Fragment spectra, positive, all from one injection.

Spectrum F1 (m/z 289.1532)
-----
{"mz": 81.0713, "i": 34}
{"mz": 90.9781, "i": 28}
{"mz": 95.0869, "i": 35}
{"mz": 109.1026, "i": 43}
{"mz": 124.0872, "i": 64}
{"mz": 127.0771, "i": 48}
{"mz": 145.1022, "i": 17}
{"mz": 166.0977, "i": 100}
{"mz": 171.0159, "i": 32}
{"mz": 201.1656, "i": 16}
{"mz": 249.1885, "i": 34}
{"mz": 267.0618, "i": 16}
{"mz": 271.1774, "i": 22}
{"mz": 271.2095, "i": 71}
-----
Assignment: Small ions: 166.0977 C8H12N3O+, 145.1022 C11H13+, 124.0872 C6H10N3+. Retention 5.2 min.

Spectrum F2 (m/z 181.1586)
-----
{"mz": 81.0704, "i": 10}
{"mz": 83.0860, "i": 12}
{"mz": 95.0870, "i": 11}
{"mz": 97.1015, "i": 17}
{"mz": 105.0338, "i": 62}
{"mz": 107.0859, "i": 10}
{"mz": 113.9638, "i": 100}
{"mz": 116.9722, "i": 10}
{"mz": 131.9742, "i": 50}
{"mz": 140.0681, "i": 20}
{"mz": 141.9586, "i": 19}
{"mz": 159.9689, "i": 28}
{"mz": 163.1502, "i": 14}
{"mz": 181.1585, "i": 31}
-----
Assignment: The ion is C12H21O+. This scan alone may not settle the call. Much of the strong signal is not assigned to this ion. Retention 5.2 min.

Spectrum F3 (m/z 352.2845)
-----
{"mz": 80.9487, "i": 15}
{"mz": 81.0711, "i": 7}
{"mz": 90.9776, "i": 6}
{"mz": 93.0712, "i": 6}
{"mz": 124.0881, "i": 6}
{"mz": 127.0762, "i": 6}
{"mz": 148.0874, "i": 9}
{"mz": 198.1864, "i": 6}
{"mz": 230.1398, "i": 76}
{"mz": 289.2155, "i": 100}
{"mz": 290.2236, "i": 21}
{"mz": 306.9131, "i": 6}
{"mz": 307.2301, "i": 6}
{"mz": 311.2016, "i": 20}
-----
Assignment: Small ions: 148.0874 C8H10N3+, 127.0762 C7H11O2+. Retention 5.1 min.

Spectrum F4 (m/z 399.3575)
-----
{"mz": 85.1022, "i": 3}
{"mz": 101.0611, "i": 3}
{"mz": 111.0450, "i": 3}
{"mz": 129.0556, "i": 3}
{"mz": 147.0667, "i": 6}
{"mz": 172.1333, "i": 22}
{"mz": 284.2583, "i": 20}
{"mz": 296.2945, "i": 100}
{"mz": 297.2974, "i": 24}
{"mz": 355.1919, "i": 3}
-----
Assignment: Likely pendecamaine, CCCCCCCCCCCCCCCC(=O)NCCC[N+](C)(C)CC(=O)[O-] or a close isomer (C23H46N2O3, [M+H]+). Retention 5.2 min.
Possible structures for C23H46N2O3 [M+H]+ (probability): 80% pendecamaine, CCCCCCCCCCCCCCCC(=O)NCCC[N+](C)(C)CC(=O)[O-] | 20% something else
Assigned peaks: m/z 172.1333 C9H18NO2+ | m/z 284.2583 C17H34NO2+ | m/z 296.2945 C19H38NO+

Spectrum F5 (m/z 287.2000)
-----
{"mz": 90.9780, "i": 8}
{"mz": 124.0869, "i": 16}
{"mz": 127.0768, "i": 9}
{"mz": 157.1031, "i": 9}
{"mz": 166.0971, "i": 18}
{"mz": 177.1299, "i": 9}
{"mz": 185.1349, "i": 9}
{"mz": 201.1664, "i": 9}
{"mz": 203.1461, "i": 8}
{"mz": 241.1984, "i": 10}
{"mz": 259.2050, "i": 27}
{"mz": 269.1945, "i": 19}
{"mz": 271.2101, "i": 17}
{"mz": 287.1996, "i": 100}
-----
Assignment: Neutral losses: CO to 259.2050. Small ions: 124.0869 C6H10N3+. Retention 5.2 min.

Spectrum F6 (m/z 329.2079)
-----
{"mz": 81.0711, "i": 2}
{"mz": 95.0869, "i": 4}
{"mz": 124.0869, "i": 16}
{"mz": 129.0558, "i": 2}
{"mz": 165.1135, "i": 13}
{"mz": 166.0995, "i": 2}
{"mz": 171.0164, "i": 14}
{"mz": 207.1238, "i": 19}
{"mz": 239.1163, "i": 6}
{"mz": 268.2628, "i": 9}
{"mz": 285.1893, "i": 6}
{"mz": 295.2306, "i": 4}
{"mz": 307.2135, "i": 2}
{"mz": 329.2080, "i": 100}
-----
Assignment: Small ions: 124.0869 C6H10N3+. Retention 5.2 min.

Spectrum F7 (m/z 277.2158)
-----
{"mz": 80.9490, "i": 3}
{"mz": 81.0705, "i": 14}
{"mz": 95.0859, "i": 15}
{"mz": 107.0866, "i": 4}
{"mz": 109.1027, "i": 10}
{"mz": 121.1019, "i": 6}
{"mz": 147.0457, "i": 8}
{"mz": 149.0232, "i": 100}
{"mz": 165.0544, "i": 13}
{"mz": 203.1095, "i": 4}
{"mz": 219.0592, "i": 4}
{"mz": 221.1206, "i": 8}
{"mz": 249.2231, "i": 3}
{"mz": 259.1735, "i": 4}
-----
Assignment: The ion is C18H29O2+. This scan alone may not settle the call. Much of the strong signal is not assigned to this ion. Retention 5.2 min.

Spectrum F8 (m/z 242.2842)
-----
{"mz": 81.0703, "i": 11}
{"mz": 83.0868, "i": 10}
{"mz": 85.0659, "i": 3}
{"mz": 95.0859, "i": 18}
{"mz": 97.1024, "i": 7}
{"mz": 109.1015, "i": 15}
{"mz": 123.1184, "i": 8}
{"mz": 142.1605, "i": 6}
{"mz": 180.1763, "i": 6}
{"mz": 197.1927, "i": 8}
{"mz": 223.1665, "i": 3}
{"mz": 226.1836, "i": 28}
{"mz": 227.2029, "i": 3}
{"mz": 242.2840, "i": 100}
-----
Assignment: Tentative composition C16H36N+. This scan alone may not settle the call. Retention 5.2 min.

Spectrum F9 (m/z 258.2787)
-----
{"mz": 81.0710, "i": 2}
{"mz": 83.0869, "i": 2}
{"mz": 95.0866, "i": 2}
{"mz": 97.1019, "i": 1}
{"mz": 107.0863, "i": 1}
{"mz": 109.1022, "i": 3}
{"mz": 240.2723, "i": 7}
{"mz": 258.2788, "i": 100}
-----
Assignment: Tentative composition C16H36NO+. Retention 5.2 min.

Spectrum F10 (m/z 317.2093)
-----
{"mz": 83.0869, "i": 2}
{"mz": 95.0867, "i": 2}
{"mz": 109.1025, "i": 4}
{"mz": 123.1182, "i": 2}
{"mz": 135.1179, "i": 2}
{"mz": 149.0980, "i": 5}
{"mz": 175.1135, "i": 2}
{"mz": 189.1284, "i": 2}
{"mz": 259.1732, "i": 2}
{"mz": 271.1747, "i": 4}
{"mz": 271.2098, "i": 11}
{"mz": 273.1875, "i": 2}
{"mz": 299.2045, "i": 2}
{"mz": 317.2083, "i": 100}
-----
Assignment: Small ions: 135.1179 C10H15+. Retention 5.2 min.

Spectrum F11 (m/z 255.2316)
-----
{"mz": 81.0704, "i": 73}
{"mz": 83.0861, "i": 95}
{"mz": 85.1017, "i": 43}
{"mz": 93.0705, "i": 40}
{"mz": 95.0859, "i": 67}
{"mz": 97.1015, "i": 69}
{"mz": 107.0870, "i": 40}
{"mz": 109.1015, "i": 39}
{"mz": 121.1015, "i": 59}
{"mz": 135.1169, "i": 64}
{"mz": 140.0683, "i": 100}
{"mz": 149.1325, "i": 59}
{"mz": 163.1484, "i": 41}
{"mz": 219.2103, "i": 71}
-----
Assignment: The ion is C16H31O2+. Retention 5.1 min.
Assigned peaks: m/z 81.0704 C6H9+ | m/z 83.0861 C6H11+ | m/z 85.1017 C6H13+ | m/z 93.0705 C7H9+ | m/z 95.0859 C7H11+ | m/z 97.1015 C7H13+ | m/z 109.1015 C8H13+ | m/z 121.1015 C9H13+ | m/z 135.1169 C10H15+ | m/z 219.2103 C16H27+

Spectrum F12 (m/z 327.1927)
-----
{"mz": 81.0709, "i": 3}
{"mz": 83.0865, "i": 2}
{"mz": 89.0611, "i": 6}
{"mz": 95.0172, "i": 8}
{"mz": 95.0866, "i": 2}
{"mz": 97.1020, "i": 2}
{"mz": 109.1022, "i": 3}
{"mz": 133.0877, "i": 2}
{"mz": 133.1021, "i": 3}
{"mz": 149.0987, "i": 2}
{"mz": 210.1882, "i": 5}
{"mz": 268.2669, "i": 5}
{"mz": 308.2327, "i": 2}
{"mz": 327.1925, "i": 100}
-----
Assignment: The ion is C19H28NaO3+. Another ion of the same compound would help confirm this. Retention 5.2 min.

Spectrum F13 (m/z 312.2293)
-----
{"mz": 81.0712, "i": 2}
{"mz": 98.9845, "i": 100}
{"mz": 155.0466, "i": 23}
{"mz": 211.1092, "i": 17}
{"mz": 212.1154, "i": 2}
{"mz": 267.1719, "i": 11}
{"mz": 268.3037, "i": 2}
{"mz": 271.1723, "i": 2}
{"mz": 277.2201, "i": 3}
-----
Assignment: Likely formula C14H31O4P ([M+NH4]+, ion C14H35NO4P+). Retention 5.2 min.
Possible structures for C14H31O4P [M+NH4]+ (probability): 11% dibutyl hexyl phosphate, CCCCCCOP(=O)(OCCCC)OCCCC | 4% butyl ethyl octyl phosphate, CCCCCCCCOP(=O)(OCC)OCCCC | 85% something else
Assigned peaks: m/z 98.9845 H4O4P+ | m/z 155.0466 C4H12O4P+ | m/z 211.1092 C8H20O4P+ | m/z 267.1719 C12H28O4P+

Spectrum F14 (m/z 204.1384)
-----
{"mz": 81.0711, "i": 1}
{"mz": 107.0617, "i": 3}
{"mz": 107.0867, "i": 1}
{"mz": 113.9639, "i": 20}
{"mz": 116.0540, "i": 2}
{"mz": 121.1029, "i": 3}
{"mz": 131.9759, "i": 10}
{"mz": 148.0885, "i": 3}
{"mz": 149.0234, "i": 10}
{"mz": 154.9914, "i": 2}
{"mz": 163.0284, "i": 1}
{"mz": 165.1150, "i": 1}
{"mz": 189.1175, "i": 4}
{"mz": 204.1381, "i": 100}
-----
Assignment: Tentative composition C13H18NO+. Possibly formed in the source. Retention 5.2 min.

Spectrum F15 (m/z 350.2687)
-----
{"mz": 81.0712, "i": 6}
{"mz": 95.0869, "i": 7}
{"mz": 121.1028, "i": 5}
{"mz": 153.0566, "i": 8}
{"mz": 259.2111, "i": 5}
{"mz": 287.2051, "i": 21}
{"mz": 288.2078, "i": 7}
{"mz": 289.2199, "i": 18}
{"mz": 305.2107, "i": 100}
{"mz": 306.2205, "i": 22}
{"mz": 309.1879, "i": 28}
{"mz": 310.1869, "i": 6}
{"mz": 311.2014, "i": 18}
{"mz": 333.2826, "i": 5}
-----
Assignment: Tentative composition C21H36NO3+. Retention 5.2 min.
Possible structures for C21H32O3 [M+NH4]+ (probability): 9% oxymetholone, CC12CC(=CO)C(=O)CC1CCC1C2CCC2(C)C1CCC2(C)O | 4% Alfaxalone, CC(=O)C1CCC2C3CCC4CC(O)CCC4(C)C3C(=O)CC12C | 87% something else
Assigned peaks: m/z 305.2107 C19H29O3+ | m/z 306.2205 C19H30O3+•

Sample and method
Source given for the study: environmental samples
Mass spectrometer: Q Exactive
Setting: roommates apartment
Material: surface swab
Extract: 50% ethanol swab
Project: MS Human Habitat Group 4
MassIVE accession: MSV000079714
